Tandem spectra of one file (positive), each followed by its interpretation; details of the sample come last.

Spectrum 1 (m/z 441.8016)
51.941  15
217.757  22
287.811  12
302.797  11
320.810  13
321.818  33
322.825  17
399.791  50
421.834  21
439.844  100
Likely inorganic or metal-containing ion. (p = 0.80). Eluted at 1.6 min.

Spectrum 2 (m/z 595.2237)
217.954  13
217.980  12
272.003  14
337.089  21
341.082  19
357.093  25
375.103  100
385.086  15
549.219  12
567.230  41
Losses from the precursor: CO to 567.230, CH2O2 to 549.219. No confident formula. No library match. Eluted at 1.5 min.

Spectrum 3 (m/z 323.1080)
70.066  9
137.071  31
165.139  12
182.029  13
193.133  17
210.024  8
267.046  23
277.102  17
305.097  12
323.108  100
Losses from the precursor: CH2O2 to 277.102, C4H8 to 267.046. Low-mass fragments fit 165.139 C10H17N2+, 137.071 C7H9N2O+, 70.066 C4H8N+. Commonly read as 70.066 (proline immonium), though other structures fit. No confident formula. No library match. Eluted at 1.4 min.

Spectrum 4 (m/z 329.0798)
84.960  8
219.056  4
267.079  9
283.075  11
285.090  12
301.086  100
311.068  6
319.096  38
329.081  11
Losses from the precursor: CO to 301.086, CO2 to 285.090, CH2O2 to 283.075. No confident formula. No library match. Eluted at 1.4 min.

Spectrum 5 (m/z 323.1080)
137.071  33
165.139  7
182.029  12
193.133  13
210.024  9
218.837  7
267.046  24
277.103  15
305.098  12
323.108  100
Losses from the precursor: H2O to 305.098, CH2O2 to 277.103, C4H8 to 267.046. Low-mass fragments fit 165.139 C10H17N2+, 137.071 C7H9N2O+. No confident formula. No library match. Eluted at 1.5 min.

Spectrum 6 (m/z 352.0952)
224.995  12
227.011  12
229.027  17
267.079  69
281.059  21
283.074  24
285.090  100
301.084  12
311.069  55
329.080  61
Reads as iron adduct ion (FeC14H22N3O4+). (p = 0.89). Eluted at 1.5 min.

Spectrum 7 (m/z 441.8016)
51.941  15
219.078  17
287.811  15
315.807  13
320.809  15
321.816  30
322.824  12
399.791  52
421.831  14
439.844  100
Likely inorganic or metal-containing ion. (p = 0.80). Eluted at 1.5 min.

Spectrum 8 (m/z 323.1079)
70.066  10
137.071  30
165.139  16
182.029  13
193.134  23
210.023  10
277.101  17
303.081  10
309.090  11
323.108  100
Low-mass fragments fit 165.139 C10H17N2+, 137.071 C7H9N2O+, 70.066 C4H8N+. Commonly read as 70.066 (proline immonium), though other structures fit. No confident formula. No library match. Eluted at 1.6 min.

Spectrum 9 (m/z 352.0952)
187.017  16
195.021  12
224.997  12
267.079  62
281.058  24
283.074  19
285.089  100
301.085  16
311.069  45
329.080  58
Reads as iron adduct ion (FeC14H22N3O4+). (p = 0.89). Eluted at 1.6 min.

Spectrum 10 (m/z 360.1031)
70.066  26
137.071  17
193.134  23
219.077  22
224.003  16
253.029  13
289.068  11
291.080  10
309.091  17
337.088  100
Low-mass fragments fit 137.071 C7H9N2O+, 70.066 C4H8N+. Commonly read as 70.066 (proline immonium), though other structures fit. No confident formula. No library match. Eluted at 1.5 min.

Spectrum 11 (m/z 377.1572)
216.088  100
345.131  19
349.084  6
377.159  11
Likely COC(=O)NC(CCc1c(C)nc2n(C)c3nc[nH]c3c(=O)n12)C(=O)OC (C16H20N6O5, [M+H]+). (p = 0.74). Eluted at 1.5 min.
Ranked candidates for C16H20N6O5 [M+H]+: COC(=O)NC(CCc1c(C)nc2n(C)c3nc[nH]c3c(=O)n12)C(=O)OC, p=0.74; something else, p=0.26

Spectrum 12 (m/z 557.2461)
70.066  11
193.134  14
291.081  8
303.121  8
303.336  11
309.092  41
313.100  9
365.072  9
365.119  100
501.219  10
Low-mass fragments fit 70.066 C4H8N+. No confident formula. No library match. Eluted at 1.5 min.

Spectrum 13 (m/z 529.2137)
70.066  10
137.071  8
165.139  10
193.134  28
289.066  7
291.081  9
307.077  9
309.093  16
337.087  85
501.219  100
Low-mass fragments fit 165.139 C10H17N2+, 137.071 C7H9N2O+, 70.066 C4H8N+. No confident formula. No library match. Eluted at 1.6 min.

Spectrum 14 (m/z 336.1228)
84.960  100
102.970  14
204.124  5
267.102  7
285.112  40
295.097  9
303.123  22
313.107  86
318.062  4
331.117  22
Reads as calcium adduct ion (CaC14H22N3O4+). (p = 0.66). Eluted at 1.6 min.

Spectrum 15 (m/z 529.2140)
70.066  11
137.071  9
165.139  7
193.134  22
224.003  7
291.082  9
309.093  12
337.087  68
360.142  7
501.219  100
Low-mass fragments fit 165.139 C10H17N2+, 137.071 C7H9N2O+, 70.066 C4H8N+. No confident formula. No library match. Eluted at 1.5 min.

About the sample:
Study organism: Staphylococcus
MS platform: Q Exactive HF
Study design: Butanol-extracted peptides from bacterial culture supernatants of Staphylococcus were analysed by non-targeted LC-MS/MS. The design includes heterologous expression of an antimicrobial peptide gene cluster and knockouts of individual cluster genes, plus cultures in different media.
Preparation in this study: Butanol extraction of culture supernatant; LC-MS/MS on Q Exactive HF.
Study: Staphylococcus epidermidis antimicrobial peptides and heterologous BGC knockout
